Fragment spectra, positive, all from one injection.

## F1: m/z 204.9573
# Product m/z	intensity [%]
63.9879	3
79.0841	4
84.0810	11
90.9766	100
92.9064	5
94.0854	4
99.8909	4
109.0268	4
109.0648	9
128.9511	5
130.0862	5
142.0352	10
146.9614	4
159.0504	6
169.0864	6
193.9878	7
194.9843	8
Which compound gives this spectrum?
Reads as inorganic or metal-containing ion. A better scan would help confirm this. Retention time: 12 s.

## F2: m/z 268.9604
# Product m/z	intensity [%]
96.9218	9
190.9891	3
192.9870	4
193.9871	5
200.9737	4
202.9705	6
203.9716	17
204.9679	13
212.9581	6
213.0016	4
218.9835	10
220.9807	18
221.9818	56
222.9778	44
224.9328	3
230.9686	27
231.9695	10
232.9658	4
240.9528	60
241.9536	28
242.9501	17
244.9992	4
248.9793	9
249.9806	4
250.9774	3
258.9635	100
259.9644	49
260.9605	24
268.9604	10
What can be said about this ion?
Reads as inorganic or metal-containing ion. Retention time: 14 s.

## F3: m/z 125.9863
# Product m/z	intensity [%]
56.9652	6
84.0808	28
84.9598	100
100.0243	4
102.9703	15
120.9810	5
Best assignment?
Reads as inorganic or metal-containing ion. Retention time: 20 s.

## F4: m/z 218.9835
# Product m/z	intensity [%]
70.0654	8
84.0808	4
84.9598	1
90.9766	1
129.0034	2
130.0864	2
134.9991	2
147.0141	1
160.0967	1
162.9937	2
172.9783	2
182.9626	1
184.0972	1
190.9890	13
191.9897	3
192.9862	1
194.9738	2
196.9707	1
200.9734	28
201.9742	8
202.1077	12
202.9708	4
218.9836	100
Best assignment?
Ion formula probably C7H4N2NaO3S+. The call may need more than this one scan. Retention time: 14 s.
Fragment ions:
- 218.9836 = C7H4N2NaO3S+ (precursor)
- 190.9890 = C6H4N2NaO2S+ (CO lost)
- 162.9937 = C5H4N2NaOS+ (C2O2 lost)
- 134.9991 = C4H4N2NaS+ (C3O3 lost)

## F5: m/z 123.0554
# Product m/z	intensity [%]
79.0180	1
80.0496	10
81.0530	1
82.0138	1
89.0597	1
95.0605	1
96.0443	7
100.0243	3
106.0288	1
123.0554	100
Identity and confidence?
Likely Nicotinamide, NC(=O)c1cccnc1 (C6H6N2O, [M+H]+). Class: Pyridines and derivatives. Retention time: 18 s.
Fragment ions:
- 123.0554 = C6H7N2O+ (precursor)
- 106.0288 = C6H4NO+ (NH3 lost)
- 96.0443 = C5H6NO+ (HCN lost)
- 95.0605 = C5H7N2+ (CO lost)
- 80.0496 = C5H6N+ (HNCO lost)
- 79.0180 = C5H3O+ (CH4N2 lost)
Possible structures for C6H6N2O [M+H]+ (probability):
- Nicotinamide, NC(=O)c1cccnc1: 0.87
- Isonicotinamide, NC(=O)c1ccncc1: 0.04
- other: 0.09

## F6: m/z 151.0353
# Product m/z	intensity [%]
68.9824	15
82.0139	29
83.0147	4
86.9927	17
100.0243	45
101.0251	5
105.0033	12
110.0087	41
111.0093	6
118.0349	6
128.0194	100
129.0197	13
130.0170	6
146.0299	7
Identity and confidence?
Probably not a sample metabolite as such: magnesium adduct ion, MgC5H7N2O2+. Retention time: 15 s.

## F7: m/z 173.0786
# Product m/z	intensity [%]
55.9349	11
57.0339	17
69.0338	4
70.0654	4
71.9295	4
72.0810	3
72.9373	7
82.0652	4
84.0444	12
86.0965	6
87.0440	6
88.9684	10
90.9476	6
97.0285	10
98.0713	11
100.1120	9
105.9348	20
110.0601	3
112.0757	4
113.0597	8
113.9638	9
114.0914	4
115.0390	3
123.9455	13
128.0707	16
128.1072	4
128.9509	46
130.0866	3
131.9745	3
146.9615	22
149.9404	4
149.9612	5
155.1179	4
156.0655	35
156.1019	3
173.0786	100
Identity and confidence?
Reads as inorganic or metal-containing ion. A better scan would help confirm this. Retention time: 20 s.

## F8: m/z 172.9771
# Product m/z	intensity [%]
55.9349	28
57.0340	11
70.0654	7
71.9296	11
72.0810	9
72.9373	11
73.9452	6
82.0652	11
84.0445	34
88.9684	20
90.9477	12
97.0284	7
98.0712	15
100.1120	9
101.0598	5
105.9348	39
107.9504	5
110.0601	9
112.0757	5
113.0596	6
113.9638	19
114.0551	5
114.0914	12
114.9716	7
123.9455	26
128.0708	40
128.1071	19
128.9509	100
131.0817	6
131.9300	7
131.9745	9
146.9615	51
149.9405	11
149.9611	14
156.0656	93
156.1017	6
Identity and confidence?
Reads as inorganic or metal-containing ion. A better scan would help confirm this. Retention time: 19 s.

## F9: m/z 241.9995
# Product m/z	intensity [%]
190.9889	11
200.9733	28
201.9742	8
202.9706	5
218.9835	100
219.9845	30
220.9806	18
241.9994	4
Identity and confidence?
Reads as inorganic or metal-containing ion. Retention time: 13 s.

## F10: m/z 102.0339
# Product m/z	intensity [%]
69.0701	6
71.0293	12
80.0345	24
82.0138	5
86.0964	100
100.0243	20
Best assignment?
Not annotated. Retention time: 13 s.

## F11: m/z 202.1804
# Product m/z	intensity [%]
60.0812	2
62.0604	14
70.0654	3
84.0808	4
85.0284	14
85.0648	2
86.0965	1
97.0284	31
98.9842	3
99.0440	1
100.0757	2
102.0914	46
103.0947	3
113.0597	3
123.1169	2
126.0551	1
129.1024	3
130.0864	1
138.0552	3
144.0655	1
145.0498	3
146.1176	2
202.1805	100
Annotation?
Composition C11H24NO2+; not identified further. A better scan would help confirm this. Retention time: 17 s.
Fragment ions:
- 202.1805 = C11H24NO2+ (precursor)
- 123.1169 = C9H15+ (C2H9NO2 lost)
- 102.0914 = C5H12NO+
- 85.0648 = C5H9O+
- 85.0284 = C4H5O2+
- 84.0808 = C5H10N+
- 70.0654 = C4H8N+
- 62.0604 = C2H8NO+
- 60.0812 = C3H10N+

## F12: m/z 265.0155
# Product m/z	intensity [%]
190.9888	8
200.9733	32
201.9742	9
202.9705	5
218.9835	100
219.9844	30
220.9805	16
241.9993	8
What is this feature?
Reads as inorganic or metal-containing ion. Retention time: 14 s.

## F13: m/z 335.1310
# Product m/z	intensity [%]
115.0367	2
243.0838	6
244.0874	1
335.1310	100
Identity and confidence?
Ion formula probably C12H24NaO9+. Retention time: 20 s.
Fragment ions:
- 335.1310 = C12H24NaO9+ (precursor)
- 243.0838 = C9H16NaO6+ (C3H8O3 lost)
- 115.0367 = C3H8NaO3+
Possible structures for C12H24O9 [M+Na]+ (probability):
- OCC(O)COC(CO)(CC(O)CO)C1OCC(O)C1O: 0.08
- OCC(O)COC(CC1CO1)C(O)C(O)C(O)C(O)CO: 0.03
- other: 0.89

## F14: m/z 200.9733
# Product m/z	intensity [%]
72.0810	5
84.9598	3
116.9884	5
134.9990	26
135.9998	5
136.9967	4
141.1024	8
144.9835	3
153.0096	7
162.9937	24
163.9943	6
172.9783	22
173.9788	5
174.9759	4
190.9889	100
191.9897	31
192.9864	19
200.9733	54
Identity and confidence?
Probably not a sample metabolite as such: magnesium adduct ion, MgC8H3NO2S+. Retention time: 13 s.

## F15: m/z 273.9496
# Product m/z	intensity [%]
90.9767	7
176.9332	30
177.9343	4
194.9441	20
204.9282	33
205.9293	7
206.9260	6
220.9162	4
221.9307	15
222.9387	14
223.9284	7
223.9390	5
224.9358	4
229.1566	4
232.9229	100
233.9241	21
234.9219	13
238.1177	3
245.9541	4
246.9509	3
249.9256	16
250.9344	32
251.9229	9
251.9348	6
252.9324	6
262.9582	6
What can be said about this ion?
Reads as inorganic or metal-containing ion. Retention time: 12 s.

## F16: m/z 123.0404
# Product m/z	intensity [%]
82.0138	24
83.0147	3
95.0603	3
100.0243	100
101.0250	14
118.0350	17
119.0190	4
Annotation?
Probably not a sample metabolite as such: magnesium adduct ion, MgC4H7N2O+. Retention time: 13 s.

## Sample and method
Species: Homo sapiens
Mass spectrometer: Q Exactive
Material: stool
Method: positive mode, Q Exactive
Clinical group: schizophrenia
Title: Schizophrenia and aging study
MassIVE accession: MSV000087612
